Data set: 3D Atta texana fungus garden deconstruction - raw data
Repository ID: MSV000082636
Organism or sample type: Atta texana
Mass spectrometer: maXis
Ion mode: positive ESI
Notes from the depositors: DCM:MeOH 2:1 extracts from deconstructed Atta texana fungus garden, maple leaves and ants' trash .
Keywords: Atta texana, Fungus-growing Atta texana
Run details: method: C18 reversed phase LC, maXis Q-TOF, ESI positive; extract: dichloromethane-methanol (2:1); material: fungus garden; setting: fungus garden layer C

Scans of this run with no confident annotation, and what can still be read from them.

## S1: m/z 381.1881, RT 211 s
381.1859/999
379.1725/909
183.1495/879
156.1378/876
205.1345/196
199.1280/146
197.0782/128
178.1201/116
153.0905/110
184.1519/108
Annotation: Formula: undetermined. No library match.

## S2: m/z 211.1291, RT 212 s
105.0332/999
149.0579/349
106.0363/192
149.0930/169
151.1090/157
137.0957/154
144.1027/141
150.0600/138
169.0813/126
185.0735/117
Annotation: Mass differences fit C3H6 to 169.0813, C2H4O2 to 151.1090. Formula: undetermined. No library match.

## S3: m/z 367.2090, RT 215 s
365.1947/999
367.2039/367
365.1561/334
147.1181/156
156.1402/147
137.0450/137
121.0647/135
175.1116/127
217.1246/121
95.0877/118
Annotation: Tentative composition C20H31O6+. A better scan would help confirm this.

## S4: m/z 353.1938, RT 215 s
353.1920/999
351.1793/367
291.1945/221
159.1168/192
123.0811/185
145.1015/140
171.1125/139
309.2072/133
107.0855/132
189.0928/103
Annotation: Tentative composition C17H30NaO6+. A better scan would help confirm this.

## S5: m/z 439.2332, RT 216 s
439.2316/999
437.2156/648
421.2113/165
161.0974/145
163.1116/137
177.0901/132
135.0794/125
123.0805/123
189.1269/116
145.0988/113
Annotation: Small ions: 163.1116 C11H15O+, 123.0805 C8H11O+. Formula: undetermined. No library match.

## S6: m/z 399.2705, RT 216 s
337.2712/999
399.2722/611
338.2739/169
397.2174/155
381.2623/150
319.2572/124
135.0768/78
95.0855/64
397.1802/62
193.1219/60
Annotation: Likely formula C20H40O6 ([M+Na]+, ion C20H40NaO6+). A better scan would help confirm this. Confidence 0.83.

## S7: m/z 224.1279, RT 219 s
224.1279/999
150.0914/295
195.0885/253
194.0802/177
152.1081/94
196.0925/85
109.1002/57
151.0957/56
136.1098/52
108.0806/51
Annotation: Tentative composition C12H18NO3+. A better scan would help confirm this. Confidence 0.81.

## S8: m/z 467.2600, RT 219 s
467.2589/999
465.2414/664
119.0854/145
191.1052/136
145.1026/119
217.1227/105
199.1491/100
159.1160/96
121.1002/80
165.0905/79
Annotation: Tentative composition C23H40NaO8+. A better scan would help confirm this.

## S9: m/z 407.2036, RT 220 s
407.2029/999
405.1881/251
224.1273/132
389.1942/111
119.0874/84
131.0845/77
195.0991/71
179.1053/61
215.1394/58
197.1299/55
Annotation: Mass differences fit H2O to 389.1942. Formula: undetermined. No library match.

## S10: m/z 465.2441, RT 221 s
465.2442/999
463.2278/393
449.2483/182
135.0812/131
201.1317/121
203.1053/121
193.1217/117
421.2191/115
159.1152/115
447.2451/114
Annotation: Tentative composition C23H38NaO8+. A better scan would help confirm this. Confidence 0.80.

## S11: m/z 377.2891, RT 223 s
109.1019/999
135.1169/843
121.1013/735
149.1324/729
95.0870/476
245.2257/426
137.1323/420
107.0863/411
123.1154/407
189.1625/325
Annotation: Tentative composition C20H41O6+. Another ion of the same compound would help confirm this. Confidence 0.71.

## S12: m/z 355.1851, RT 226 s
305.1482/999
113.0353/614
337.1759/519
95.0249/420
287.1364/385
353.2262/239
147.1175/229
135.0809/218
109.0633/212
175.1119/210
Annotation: Mass differences fit H2O to 337.1759. Small ions: 147.1175 C11H15+, 135.0809 C9H11O+. Formula: undetermined. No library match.

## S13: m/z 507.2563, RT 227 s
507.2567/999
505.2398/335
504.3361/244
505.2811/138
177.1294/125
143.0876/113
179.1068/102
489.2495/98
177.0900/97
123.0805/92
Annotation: Tentative composition C27H39O9+. A better scan would help confirm this.

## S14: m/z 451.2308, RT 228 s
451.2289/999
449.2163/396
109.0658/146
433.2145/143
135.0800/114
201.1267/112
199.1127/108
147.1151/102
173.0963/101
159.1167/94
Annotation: Composition C22H36NaO8+; not identified further. A better scan would help confirm this.

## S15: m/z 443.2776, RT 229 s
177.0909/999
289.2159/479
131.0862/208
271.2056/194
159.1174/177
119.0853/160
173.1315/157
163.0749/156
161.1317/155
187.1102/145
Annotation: Composition C27H39O5+; not identified further. A better scan would help confirm this. Confidence 0.92.

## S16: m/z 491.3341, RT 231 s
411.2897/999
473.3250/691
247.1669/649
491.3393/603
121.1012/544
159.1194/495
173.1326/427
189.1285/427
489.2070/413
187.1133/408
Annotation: Mass differences fit H2O to 473.3250. Tentative composition C29H47O6+. A better scan would help confirm this.

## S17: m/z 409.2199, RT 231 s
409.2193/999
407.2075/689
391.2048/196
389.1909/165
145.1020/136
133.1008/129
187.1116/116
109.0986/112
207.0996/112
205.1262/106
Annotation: Tentative composition C22H33O7+. A better scan would help confirm this.

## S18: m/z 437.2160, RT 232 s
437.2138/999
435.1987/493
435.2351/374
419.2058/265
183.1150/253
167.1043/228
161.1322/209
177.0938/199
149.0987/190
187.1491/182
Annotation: Mass differences fit H2O to 419.2058. Tentative composition C21H34NaO8+. A better scan would help confirm this.

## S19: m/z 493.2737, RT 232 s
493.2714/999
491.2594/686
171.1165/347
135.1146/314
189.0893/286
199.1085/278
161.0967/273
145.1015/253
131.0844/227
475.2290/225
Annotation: Small ions: 171.1165 C13H15+, 145.1015 C11H13+. Formula: undetermined. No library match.

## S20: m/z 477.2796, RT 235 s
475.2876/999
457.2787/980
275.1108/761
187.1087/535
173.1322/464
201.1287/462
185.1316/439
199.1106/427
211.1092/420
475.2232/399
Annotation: Tentative composition C25H42NaO7+. A better scan would help confirm this. Confidence 0.72.

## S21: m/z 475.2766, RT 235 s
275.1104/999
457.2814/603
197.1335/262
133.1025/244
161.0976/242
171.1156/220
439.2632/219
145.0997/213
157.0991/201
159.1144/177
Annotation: Formula: undetermined. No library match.

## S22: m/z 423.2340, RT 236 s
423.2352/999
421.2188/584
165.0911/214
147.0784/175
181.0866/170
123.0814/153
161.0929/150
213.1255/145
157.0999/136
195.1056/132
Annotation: Tentative composition C21H36NaO7+.

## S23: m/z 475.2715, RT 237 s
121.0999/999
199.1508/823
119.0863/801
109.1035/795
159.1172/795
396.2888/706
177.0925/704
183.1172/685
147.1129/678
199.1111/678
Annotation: Likely formula C24H42O7S ([M+H]+, ion C24H43O7S+).

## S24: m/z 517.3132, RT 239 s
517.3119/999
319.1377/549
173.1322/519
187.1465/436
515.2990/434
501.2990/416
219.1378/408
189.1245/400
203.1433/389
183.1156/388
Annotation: Tentative composition C28H46NaO7+. A better scan would help confirm this. Confidence 0.87.

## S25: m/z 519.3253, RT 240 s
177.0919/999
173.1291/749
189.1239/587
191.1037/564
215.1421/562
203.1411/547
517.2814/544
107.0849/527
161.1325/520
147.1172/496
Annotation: Tentative composition C29H47N2O4S+. A better scan would help confirm this. Confidence 0.71.

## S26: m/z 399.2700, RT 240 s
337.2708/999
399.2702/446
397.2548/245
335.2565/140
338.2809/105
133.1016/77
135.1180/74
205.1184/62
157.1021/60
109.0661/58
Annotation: Tentative composition C20H40NaO6+. A better scan would help confirm this. Confidence 0.75.

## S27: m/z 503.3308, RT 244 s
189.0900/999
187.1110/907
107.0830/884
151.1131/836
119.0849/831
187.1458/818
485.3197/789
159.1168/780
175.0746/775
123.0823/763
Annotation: Mass differences fit H2O to 485.3197. Tentative composition C28H48NaO6+. A better scan would help confirm this. Confidence 0.78.

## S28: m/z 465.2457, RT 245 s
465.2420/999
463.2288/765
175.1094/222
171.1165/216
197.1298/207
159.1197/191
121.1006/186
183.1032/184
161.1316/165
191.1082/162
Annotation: Small ions: 171.1165 C13H15+, 161.1316 C12H17+, 121.1006 C9H13+. Formula: undetermined. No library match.

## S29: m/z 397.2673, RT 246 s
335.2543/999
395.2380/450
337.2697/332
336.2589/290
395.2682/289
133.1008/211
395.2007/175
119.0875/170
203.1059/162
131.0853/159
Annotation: Small ions: 133.1008 C10H13+, 131.0853 C10H11+. Formula: undetermined. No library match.

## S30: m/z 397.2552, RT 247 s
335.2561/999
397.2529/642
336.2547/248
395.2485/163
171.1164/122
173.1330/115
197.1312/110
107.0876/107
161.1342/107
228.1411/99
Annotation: Small ions: 173.1330 C13H17+, 171.1164 C13H15+. Formula: undetermined. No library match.
